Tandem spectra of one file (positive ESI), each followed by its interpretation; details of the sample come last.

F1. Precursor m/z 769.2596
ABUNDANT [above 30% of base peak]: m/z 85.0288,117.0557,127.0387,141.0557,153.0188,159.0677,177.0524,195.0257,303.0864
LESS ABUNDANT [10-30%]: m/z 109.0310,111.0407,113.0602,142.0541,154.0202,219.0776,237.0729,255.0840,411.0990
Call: C35H45O19+; most likely C35H44O19 as [M+H]+. No structure assigned. It comes off at 155 s.
Assigned peaks: 85.0288 = C4H5O2+ | 113.0602 = C6H9O2+ | 117.0557 = C5H9O3+ | 127.0387 = C6H7O3+ | 141.0557 = C7H9O3+ | 153.0188 = C7H5O4+ | 255.0840 = C12H15O6+ | 303.0864 = C16H15O6+

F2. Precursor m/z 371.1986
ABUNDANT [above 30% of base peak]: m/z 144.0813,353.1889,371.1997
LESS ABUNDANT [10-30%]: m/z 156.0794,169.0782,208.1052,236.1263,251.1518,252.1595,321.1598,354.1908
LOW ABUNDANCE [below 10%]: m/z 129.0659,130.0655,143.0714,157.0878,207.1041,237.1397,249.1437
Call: Ion formula probably C21H27N2O4+. It comes off at 126 s.
Assigned peaks: 129.0659 = C5H9N2O2+ | 130.0655 = C9H8N+ | 143.0714 = C7H11O3+ | 144.0813 = C10H10N+ | 156.0794 = C11H10N+ | 157.0878 = C8H13O3+ | 169.0782 = C11H9N2+ | 236.1263 = C13H18NO3+ | 237.1397 = C16H17N2+ | 252.1595 = C14H22NO3+ | 321.1598 = C20H21N2O2+ loss of CH6O2 | 353.1889 = C21H25N2O3+ loss of H2O | 371.1997 = C21H27N2O4+ (precursor)

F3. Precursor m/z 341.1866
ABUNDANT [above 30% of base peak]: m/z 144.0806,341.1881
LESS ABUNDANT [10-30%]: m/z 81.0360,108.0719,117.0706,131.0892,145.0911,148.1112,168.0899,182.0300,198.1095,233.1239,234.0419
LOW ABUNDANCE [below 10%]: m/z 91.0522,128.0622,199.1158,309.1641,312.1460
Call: [M+H]+ of C20H24N2O3; a weak lead is Yohimbic Acid, O=C(O)C1C(O)CCC2CN3CCc4c([nH]c5ccccc45)C3CC21 or something close to it. It comes off at 122 s.
Ranked candidates for C20H24N2O3 [M+H]+: Yohimbic Acid, O=C(O)C1C(O)CCC2CN3CCc4c([nH]c5ccccc45)C3CC21 (34%) | not listed (66%)
Assigned peaks: 91.0522 = C2H7N2O2+ | 117.0706 = C9H9+ | 144.0806 = C10H10N+ | 148.1112 = C10H14N+ | 341.1881 = C20H25N2O3+ (precursor)

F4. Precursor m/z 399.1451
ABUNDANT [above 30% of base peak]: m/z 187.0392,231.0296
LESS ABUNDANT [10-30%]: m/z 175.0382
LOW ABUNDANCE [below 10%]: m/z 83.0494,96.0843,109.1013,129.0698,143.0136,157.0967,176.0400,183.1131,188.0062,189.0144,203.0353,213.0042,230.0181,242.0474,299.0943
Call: Ion formula probably C22H23O7+. Likely class: Coumarins and derivatives. It comes off at 203 s.
Ranked candidates for C22H24O8 [M+H-H2O]+: CC=C(C)C(=O)OC(COc1c2occc2c(OC)c2ccc(=O)oc12)C(C)(C)O (30%) | not listed (70%)
Assigned peaks: 83.0494 = C5H7O+ | 109.1013 = C8H13+ | 129.0698 = C10H9+ | 175.0382 = C10H7O3+ | 187.0392 = C11H7O3+ | 203.0353 = C11H7O4+ | 213.0042 = C8H5O7+ | 231.0296 = C12H7O5+ | 299.0943 = C17H15O5+

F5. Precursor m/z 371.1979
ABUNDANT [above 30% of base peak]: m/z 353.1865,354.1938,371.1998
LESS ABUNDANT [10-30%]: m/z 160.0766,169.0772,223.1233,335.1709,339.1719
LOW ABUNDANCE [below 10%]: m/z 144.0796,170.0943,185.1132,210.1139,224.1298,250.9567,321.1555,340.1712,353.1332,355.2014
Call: Ion formula probably C21H27N2O4+. It comes off at 120 s.
Assigned peaks: 144.0796 = C10H10N+ | 160.0766 = C10H10NO+ | 169.0772 = C11H9N2+ | 210.1139 = C11H16NO3+ | 223.1233 = C15H15N2+ | 224.1298 = C12H18NO3+ | 339.1719 = C20H23N2O3+ loss of CH4O | 353.1865 = C21H25N2O3+ loss of H2O | 371.1998 = C21H27N2O4+ (precursor)

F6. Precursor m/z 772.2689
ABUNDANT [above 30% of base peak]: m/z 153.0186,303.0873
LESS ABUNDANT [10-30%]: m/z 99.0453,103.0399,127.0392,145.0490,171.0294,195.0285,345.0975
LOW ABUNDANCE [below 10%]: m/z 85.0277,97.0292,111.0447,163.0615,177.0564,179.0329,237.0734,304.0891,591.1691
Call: [M+NH4]+ of C34H42O19; a weak lead is Brutieridin, COc1ccc(C2CC(=O)c3c(O)cc(OC4OC(COC(=O)CC(C)(O)CC(=O)O)C(O)C(O)C4OC4OC(C)C(O)C(O)C4O)cc3O2)cc1O or something close to it. It comes off at 144 s.
Ranked candidates for C34H42O19 [M+NH4]+: Brutieridin, COc1ccc(C2CC(=O)c3c(O)cc(OC4OC(COC(=O)CC(C)(O)CC(=O)O)C(O)C(O)C4OC4OC(C)C(O)C(O)C4O)cc3O2)cc1O (40%) | COc1cc(C2CC(=O)c3c(O)cc(OC4OC(COC(=O)CC(C)(O)CC(=O)O)C(O)C(O)C4OC4OC(C)C(O)C(O)C4O)cc3O2)ccc1O (35%) | not listed (25%)
Assigned peaks: 85.0277 = C4H5O2+ | 97.0292 = C5H5O2+ | 99.0453 = C5H7O2+ | 103.0399 = C4H7O3+ | 111.0447 = C6H7O2+ | 127.0392 = C6H7O3+ | 145.0490 = C6H9O4+ | 153.0186 = C7H5O4+ | 163.0615 = C6H11O5+ | 171.0294 = C7H7O5+ | 177.0564 = C10H9O3+ | 179.0329 = C9H7O4+ | 195.0285 = C9H7O5+ | 237.0734 = C12H13O5+ | 303.0873 = C16H15O6+ | 345.0975 = C18H17O7+ | 591.1691 = C28H31O14+

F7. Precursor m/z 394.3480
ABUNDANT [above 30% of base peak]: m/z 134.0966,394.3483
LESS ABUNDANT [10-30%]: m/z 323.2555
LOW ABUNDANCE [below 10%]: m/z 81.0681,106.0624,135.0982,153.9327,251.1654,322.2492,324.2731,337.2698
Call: Tentatively DODPA, CC(C)(C)CC(C)(C)c1ccc(Nc2ccc(C(C)(C)CC(C)(C)C)cc2)cc1 (C28H43N, [M+H]+). It comes off at 339 s.
Ranked candidates for C28H43N [M+H]+: DODPA, CC(C)(C)CC(C)(C)c1ccc(Nc2ccc(C(C)(C)CC(C)(C)C)cc2)cc1 (69%) | CCCCCC(C)(C)c1ccc(Nc2ccc(C(C)(C)CCCCC)cc2)cc1 (12%) | CCC(C)(C)C(C)(C)c1ccc(Nc2ccc(C(C)(C)C(C)(C)CC)cc2)cc1 (4%) | not listed (15%)
Assigned peaks: 134.0966 = C9H12N+ | 394.3483 = C28H44N+ (precursor)

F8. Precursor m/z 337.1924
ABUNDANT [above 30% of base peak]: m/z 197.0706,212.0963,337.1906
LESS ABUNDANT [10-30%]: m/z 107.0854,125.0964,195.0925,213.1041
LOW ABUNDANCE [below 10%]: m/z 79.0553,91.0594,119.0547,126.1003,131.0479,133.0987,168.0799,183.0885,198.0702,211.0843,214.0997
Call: Ion formula probably C21H25N2O2+. It comes off at 167 s.
Assigned peaks: 79.0553 = C6H7+ | 107.0854 = C8H11+ | 125.0964 = C8H13O+ | 131.0479 = C9H7O+ | 133.0987 = C5H13N2O2+ | 168.0799 = C12H10N+ | 195.0925 = C13H11N2+ | 197.0706 = C12H9N2O+ | 213.1041 = C13H13N2O+ | 337.1906 = C21H25N2O2+ (precursor)

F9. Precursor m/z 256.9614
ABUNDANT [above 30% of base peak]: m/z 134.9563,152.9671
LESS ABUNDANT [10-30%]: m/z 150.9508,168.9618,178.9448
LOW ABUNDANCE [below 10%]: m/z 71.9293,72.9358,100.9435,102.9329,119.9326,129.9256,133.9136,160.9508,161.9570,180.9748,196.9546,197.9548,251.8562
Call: Reads as inorganic or metal-containing ion. It comes off at 476 s.

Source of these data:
Mass spectrometer: Maxis II HD Bruker q-TOF
Preparation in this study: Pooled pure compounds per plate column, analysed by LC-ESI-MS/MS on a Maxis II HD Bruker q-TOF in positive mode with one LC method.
This injection: run type: standard; material: methyl 18-hydroxy-1,3,11,12,14,15,16,17,18,19,20,21-dodecahydroyohimban-19-carboxylate
Project: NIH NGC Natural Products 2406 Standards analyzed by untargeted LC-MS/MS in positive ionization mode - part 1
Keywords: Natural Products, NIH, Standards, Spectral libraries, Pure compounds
